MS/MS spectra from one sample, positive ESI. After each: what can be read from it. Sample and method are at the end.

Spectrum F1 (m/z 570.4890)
286.2744 100 C17H36NO2+
268.2639 94 C17H34NO+
287.2778 20
269.2670 17
285.2191 3
201.1633 2
570.4840 2 C37H64NO3+ (precursor)
161.0961 2
288.2790 2
198.1843 2
C37H64NO3+; most likely C37H65NO4 as [M+H-H2O]+. No structure assigned. RT 416 s.

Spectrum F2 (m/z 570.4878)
286.2729 100 C17H36NO2+
268.2635 81 C17H34NO+
287.2796 21
269.2688 14
149.1357 6
173.1311 5
C37H64NO3+; most likely C37H65NO4 as [M+H-H2O]+. No structure assigned. RT 418 s.

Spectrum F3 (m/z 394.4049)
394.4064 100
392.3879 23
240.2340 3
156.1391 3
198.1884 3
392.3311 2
Candidate ion formulas, none certain: C26H52NO+ (42% of fragment height). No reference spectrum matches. RT 419 s.

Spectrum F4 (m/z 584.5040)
300.2902 100 C18H38NO2+
282.2792 97 C18H36NO+
283.2807 18
301.2928 18
584.5031 5 C38H66NO3+ (precursor)
163.1467 3
145.0990 2
161.1341 2
267.2069 2
302.2978 2
A weak lead: Cer 38:5;O3, C38H67NO4, [M+H-H2O]+. RT 431 s.

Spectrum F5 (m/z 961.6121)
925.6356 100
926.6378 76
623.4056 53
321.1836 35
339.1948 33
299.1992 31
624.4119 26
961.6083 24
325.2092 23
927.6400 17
Losses from the precursor: HCl to 925.6356. No confident formula. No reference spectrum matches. RT 476 s.

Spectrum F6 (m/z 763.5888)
763.5858 100 C49H79O6+ (precursor)
579.4402 21 C38H59O4+
565.4217 20 C37H57O4+
566.4335 6 C37H58O4+•
580.4556 3
581.4395 3
Ion formula probably C49H79O6+. RT 488 s.

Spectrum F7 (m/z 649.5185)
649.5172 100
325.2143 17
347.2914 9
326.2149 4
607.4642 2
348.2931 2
Candidate ion formulas, none certain: C35H73N2O6S+ (88% of fragment height). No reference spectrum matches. RT 502 s.

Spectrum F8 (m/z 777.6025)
777.6013 100 C48H82NaO6+ (precursor)
565.4212 22 C35H58NaO4+
579.4432 12
580.4412 5
566.4279 5 C35H59NaO4+•
325.2129 2 C20H30NaO2+
581.4404 1
475.3821 1
567.4379 1
Ion formula probably C48H82NaO6+. RT 505 s.

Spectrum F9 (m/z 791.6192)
791.6194 100
579.4391 33 C38H59O4+
580.4447 15
455.3110 2
789.6129 2
Ion formula probably C51H83O6+. RT 523 s.

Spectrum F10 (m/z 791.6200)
791.6175 100 C51H83O6+ (precursor)
537.3918 6 C35H53O4+
523.3762 6 C34H51O4+
489.3874 4
538.3882 4
579.4432 3
Ion formula probably C51H83O6+. RT 564 s.

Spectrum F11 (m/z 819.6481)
819.6462 100 C51H88NaO6+ (precursor)
551.4066 12
552.4016 5
325.2130 5 C20H30NaO2+
817.7048 3
553.4216 2
326.2159 2
279.1591 1 C16H23O4+
Ion formula probably C51H88NaO6+. RT 660 s.

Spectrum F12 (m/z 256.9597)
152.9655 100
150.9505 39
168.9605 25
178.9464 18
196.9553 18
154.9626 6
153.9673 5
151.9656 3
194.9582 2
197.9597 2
Likely inorganic or metal-containing ion. RT 674 s.

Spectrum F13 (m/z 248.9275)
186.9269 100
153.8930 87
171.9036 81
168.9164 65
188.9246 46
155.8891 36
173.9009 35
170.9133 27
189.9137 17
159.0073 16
Likely inorganic or metal-containing ion. RT 675 s.

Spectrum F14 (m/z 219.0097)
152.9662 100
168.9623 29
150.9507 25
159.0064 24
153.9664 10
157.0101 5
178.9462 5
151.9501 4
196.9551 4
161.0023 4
Likely inorganic or metal-containing ion. RT 680 s.

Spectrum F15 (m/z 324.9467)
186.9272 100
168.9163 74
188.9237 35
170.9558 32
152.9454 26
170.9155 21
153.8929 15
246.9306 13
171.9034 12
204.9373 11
Likely inorganic or metal-containing ion. RT 680 s.

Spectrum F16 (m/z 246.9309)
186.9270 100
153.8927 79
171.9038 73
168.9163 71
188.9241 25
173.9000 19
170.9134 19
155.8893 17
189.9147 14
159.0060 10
Likely inorganic or metal-containing ion. RT 681 s.

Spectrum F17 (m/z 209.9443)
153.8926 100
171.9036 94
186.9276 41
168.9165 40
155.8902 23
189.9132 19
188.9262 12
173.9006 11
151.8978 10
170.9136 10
Likely inorganic or metal-containing ion. RT 684 s.

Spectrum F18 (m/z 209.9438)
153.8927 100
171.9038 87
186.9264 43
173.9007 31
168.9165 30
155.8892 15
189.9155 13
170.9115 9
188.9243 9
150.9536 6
Likely inorganic or metal-containing ion. RT 687 s.

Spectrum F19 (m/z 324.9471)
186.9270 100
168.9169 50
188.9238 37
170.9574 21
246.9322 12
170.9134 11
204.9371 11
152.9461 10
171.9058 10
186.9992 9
Likely inorganic or metal-containing ion. RT 689 s.

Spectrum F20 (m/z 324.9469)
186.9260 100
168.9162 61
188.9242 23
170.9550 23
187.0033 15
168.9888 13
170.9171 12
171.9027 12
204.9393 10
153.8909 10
Likely inorganic or metal-containing ion. RT 692 s.

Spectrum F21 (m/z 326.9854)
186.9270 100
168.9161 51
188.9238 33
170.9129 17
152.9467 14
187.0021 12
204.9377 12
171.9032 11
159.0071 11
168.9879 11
Likely inorganic or metal-containing ion. RT 702 s.

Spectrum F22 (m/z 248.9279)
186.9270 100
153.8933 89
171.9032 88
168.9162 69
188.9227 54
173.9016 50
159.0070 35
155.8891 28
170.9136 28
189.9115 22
Likely inorganic or metal-containing ion. RT 709 s.

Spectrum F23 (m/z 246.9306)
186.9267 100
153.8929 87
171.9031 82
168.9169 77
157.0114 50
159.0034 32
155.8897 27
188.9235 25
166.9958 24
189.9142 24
Likely inorganic or metal-containing ion. RT 718 s.

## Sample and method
Acquired on: maXis
Run type: standard
Method: LC-MS/MS, maXis Q-ToF, positive mode
Material: synthetic acyl ester mixture with fatty acid C20:5
Title: Synthetic mixtures of acyl esters
MassIVE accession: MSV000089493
